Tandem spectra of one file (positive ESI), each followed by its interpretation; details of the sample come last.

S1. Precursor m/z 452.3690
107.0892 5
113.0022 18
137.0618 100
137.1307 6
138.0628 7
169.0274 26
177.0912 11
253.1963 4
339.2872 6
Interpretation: Tentative composition C27H50NO4+. A better scan would help confirm this. Some main peaks are unassigned, so the spectrum may be mixed. Eluted at 7.7 min.

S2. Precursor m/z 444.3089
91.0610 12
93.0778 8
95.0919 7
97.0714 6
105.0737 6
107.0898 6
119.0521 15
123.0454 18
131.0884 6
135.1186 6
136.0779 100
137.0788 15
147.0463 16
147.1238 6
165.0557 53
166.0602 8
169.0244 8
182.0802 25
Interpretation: The ion is C27H42NO4+. Some main peaks are unassigned, so the spectrum may be mixed. Eluted at 7.5 min.

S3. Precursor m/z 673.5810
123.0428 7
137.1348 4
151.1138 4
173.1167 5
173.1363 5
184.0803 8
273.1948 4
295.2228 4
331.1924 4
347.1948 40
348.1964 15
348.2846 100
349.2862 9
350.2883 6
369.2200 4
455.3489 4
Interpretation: The ion is C40H78N2NaO4+. Eluted at 7.9 min.

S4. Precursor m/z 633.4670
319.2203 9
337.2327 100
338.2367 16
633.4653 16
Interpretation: Tentative composition C36H66NaO7+. A better scan would help confirm this. Eluted at 8.0 min.

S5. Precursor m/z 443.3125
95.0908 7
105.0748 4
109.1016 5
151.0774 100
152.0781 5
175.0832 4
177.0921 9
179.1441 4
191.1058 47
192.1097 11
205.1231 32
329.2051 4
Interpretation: Tentative composition C28H43O4+. A better scan would help confirm this. Some main peaks are unassigned, so the spectrum may be mixed. Eluted at 8.1 min.

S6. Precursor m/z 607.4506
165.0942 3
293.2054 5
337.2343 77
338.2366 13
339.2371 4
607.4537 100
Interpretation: Tentative composition C34H64NaO7+. Eluted at 7.6 min.
Peaks: 337.2343 C18H34NaO4+; 607.4537 C34H64NaO7+ precursor

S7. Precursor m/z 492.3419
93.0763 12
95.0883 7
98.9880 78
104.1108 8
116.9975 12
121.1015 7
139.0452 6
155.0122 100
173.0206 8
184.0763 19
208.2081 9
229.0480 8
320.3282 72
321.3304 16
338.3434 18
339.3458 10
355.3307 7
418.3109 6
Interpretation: The ion is C25H51NO6P+. Eluted at 7.5 min.

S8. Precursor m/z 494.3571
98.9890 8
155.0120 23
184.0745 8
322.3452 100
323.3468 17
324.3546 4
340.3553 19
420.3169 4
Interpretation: The ion is C25H53NO6P+. A better scan would help confirm this. Eluted at 8.1 min.

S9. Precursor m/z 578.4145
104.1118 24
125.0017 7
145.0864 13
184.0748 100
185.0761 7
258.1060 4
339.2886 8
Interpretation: The ion is C30H61NO7P+. Eluted at 8.1 min.

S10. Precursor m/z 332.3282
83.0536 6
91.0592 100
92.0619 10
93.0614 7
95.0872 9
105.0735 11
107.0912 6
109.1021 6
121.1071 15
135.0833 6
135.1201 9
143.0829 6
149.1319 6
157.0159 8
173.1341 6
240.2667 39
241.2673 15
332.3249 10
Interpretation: Tentative composition C23H42N+. Some main peaks are unassigned, so the spectrum may be mixed. Eluted at 8.0 min.

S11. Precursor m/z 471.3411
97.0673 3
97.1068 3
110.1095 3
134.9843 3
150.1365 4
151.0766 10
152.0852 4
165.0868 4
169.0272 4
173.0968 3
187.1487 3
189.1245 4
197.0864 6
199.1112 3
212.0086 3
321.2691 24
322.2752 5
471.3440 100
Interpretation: Tentative composition C28H48NaO4+. A better scan would help confirm this. Eluted at 8.0 min.

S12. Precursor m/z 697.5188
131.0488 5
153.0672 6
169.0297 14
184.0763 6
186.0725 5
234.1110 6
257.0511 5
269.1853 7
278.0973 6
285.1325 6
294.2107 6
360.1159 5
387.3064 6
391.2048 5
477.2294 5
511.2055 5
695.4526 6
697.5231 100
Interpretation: Tentative composition C37H75N2NaO6P+. This ion alone may not settle the call. Eluted at 7.5 min.

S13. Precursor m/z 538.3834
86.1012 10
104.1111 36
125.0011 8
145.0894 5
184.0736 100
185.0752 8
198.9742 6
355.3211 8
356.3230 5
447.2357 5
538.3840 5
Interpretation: Probably LPC 19:0, C27H56NO7P, as [M+H]+. A better scan would help confirm this. (p = 0.78). Eluted at 7.6 min.
Peaks: 184.0736 C5H15NO4P+; 355.3211 C22H43O3+; 538.3840 C27H57NO7P+ precursor

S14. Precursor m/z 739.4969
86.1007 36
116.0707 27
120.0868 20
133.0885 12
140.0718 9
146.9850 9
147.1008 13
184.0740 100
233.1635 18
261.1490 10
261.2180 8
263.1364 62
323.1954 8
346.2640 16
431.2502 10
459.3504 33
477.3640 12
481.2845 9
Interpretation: Tentatively the lipid PC 32:6 (C40H68NO8P, [M+NH4]+). (p = 0.59). Eluted at 8.0 min.
Peaks: 116.0707 C5H10NO2+; 146.9850 C4H4O4P+; 184.0740 C5H15NO4P+; 261.1490 C16H21O3+; 261.2180 C13H29N2O3+; 323.1954 C17H27N2O4+; 431.2502 C17H40N2O8P+; 481.2845 C25H42N2O5P+

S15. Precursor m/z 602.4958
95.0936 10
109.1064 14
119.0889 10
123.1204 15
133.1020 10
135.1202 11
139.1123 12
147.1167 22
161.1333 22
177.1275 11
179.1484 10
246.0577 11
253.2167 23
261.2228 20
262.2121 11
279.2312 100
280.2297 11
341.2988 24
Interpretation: Tentative composition C34H68NO7+. Eluted at 7.6 min.
Peaks: 133.1020 C10H13+; 139.1123 C9H15O+; 147.1167 C11H15+; 161.1333 C12H17+; 177.1275 C12H17O+; 253.2167 C16H29O2+; 261.2228 C18H29O+; 279.2312 C18H31O2+

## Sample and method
Sample origin: Mus musculus
Instrument: maXis 4G
Treatment: taurocholic acid gavage
Extract: methanol-water (7:3)
Material: caecum
Study: Bile acids gavage experiment
Accession: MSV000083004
